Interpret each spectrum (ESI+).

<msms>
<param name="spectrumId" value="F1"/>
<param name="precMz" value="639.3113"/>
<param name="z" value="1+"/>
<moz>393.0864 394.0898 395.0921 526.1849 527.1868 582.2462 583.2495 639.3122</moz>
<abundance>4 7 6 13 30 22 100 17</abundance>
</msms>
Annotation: Ranked ion formulas (unconfirmed): C34H48NaO10+, score 0.11. Losses from the precursor: C4H8 to 583.2495. Retention time: 480 s.

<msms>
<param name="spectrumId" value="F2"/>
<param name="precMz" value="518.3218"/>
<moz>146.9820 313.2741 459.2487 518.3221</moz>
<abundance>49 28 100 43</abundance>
<ann>"C2H5NaO4P+" "C19H37O3+" "C21H41NaO7P+ loss of C3H9N" "C24H50NNaO7P+ precursor"</ann>
</msms>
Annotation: A weak lead: LPC 16:0, C24H50NO7P, [M+Na]+. Retention time: 431 s.

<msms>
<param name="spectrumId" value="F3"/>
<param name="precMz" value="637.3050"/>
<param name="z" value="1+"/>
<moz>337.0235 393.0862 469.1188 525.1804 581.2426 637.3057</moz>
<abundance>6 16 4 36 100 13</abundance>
<ann>"C11H15O8P2+" "C15H23O8P2+" "C21H27O8P2+" "C25H35O8P2+" "C29H43O8P2+ loss of C4H8" "C33H51O8P2+ precursor"</ann>
</msms>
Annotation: Ion formula probably C33H51O8P2+. This ion alone may not settle the call. Retention time: 485 s.

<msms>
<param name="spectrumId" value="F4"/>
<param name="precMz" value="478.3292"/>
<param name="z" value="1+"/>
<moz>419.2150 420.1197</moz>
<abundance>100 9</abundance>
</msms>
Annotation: Ion formula probably C24H49NO6P+. Much of the strong signal is not assigned to this ion. Retention time: 449 s.

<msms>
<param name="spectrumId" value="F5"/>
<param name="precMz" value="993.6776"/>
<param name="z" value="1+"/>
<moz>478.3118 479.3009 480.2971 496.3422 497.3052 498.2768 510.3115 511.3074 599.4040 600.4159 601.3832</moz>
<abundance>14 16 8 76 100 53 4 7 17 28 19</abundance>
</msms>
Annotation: Ion formula probably C48H101N2O14P2+. What was isolated is the M+2 isotope of that ion. Retention time: 450 s.

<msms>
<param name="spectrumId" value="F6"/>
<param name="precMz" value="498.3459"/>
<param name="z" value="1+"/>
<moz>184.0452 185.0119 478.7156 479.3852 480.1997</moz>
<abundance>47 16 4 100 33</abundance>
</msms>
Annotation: Ion formula probably C24H51NO7P+. What was isolated is the M+2 isotope of that ion. Retention time: 447 s.

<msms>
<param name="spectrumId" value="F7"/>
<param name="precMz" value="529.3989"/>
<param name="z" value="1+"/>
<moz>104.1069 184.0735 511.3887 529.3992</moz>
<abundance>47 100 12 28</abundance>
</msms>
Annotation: Ranked ion formulas (unconfirmed): C32H53N2O4+, score 0.80; C25H58N2O7P+, score 0.18. The first would be C32H52N2O4 as [M+H]+. Assuming C32H53N2O4+: assigned ions: 511.3887 C32H51N2O3+, 104.1069 C5H14NO+. Losses from the precursor: H2O to 511.3887. Retention time: 475 s.

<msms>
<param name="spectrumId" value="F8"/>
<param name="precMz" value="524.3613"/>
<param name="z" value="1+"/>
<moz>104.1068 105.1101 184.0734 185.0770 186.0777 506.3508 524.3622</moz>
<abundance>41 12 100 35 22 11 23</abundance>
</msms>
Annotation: Composition C26H53NO7P+; not identified further. Likely class: Glycerophospholipids. What was isolated is the M+2 isotope of that ion. Retention time: 464 s.

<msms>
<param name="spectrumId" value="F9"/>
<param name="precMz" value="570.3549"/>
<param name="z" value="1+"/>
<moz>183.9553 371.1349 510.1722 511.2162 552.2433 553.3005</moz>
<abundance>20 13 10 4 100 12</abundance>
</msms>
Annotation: Composition C30H53NO7P+; not identified further. This scan alone may not settle the call. Much of the strong signal is not assigned to this ion. Retention time: 440 s.

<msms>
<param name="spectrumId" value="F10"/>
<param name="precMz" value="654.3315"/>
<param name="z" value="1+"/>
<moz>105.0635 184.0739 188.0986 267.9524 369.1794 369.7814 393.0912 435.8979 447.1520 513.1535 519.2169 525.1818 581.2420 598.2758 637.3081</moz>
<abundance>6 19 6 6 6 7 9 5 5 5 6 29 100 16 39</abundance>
<ann>"" "C5H15NO4P+" "" "" "" "" "" "" "" "" "" "C25H35O8P2+" "C29H43O8P2+ loss of C4H11N" "" "C33H51O8P2+ loss of NH3"</ann>
</msms>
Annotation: Ion formula probably C33H54NO8P2+. Retention time: 479 s.
Chance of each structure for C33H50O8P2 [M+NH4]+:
- CC(C)(C)c1ccc(OP2(=O)OCC3(CO2)COP(=O)(Oc2ccc(C(C)(C)C)cc2C(C)(C)C)OC3)c(C(C)(C)C)c1 0.33
- other 0.67

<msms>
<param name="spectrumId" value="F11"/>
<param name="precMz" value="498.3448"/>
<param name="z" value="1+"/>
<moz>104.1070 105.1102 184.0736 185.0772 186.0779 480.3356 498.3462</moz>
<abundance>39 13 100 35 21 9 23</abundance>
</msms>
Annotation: Ion formula probably C24H51NO7P+. What was isolated is the M+2 isotope of that ion. Retention time: 453 s.

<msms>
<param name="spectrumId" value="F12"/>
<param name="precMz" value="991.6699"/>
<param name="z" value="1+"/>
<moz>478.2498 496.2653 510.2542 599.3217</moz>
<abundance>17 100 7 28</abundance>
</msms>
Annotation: Composition C48H101N2O14P2+; not identified further. This scan alone may not settle the call. Retention time: 458 s.

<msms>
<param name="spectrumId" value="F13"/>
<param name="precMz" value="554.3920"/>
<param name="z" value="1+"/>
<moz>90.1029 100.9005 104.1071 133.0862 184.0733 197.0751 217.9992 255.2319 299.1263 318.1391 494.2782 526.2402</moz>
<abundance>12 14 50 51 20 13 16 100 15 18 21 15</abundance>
<ann>"C3H12N3+" "" "C5H14NO+" "" "C5H15NO4P+" "" "" "C16H31O2+" "" "" "" ""</ann>
</msms>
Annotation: Ion formula probably C26H57N3O7P+. This scan alone may not settle the call. Retention time: 441 s.

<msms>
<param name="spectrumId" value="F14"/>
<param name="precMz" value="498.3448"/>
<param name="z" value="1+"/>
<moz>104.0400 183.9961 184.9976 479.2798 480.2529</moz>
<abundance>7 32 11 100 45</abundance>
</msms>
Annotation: Ion formula probably C27H48NO7+. This scan alone may not settle the call. Much of the strong signal is not assigned to this ion. Retention time: 453 s.

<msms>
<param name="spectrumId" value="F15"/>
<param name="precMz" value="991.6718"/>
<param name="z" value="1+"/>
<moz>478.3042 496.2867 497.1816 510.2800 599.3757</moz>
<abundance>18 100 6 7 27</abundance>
<ann>"C20H50NO7P2+" "" "" "" ""</ann>
</msms>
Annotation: Composition C48H101N2O14P2+; not identified further. This scan alone may not settle the call. Retention time: 449 s.

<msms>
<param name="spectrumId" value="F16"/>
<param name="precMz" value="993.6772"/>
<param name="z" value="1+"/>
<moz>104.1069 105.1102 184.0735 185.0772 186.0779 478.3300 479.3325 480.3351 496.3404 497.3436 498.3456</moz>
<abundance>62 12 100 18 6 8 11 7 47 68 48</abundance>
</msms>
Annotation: Ion formula probably C48H101N2O14P2+. What was isolated is the M+2 isotope of that ion. Retention time: 459 s.

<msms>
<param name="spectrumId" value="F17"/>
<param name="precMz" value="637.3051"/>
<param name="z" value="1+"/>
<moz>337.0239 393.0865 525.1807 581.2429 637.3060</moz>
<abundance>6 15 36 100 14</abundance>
<ann>"C11H15O8P2+" "C15H23O8P2+" "C25H35O8P2+" "C29H43O8P2+ loss of C4H8" "C33H51O8P2+ precursor"</ann>
</msms>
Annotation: Ion formula probably C33H51O8P2+. This ion alone may not settle the call. Retention time: 474 s.

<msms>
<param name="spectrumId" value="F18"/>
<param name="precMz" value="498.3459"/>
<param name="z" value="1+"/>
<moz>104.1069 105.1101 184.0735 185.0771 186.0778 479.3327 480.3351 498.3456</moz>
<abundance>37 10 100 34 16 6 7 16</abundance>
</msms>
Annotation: Composition C24H51NO7P+; not identified further. Likely class: Glycerophospholipids. What was isolated is the M+2 isotope of that ion. Retention time: 446 s.

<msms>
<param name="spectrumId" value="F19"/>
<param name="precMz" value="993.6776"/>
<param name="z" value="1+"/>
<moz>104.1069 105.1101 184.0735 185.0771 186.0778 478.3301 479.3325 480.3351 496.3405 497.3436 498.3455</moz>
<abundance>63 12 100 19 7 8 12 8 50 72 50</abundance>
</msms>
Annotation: Ion formula probably C48H101N2O14P2+. What was isolated is the M+2 isotope of that ion. Retention time: 450 s.

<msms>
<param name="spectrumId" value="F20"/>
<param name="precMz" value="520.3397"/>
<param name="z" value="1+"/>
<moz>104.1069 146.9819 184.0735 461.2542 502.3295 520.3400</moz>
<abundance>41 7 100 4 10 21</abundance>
<ann>"C5H14NO+" "" "C5H15NO4P+" "" "C26H49NO6P+ loss of H2O" "C26H51NO7P+ precursor"</ann>
</msms>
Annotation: C26H51NO7P+; most likely C26H50NO7P as [M+H]+. No structure assigned. Likely class: Glycerophospholipids. Retention time: 437 s.

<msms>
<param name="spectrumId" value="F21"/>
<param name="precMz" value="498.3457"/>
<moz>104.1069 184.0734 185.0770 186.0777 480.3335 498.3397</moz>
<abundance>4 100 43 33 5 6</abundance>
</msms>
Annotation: Ion formula probably C24H51NO7P+. Likely class: Glycerophospholipids. What was isolated is the M+2 isotope of that ion. Retention time: 433 s.

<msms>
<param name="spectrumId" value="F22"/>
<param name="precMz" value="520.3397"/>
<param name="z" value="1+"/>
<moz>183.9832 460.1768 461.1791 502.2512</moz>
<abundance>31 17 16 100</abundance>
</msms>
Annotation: Composition C26H51NO7P+; not identified further. This scan alone may not settle the call. Much of the strong signal is not assigned to this ion. Retention time: 437 s.

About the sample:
Instrument: LTQ Velos ETD
Run type: pooled QC
Method: LC-MS/MS lipidomics positive mode
Project: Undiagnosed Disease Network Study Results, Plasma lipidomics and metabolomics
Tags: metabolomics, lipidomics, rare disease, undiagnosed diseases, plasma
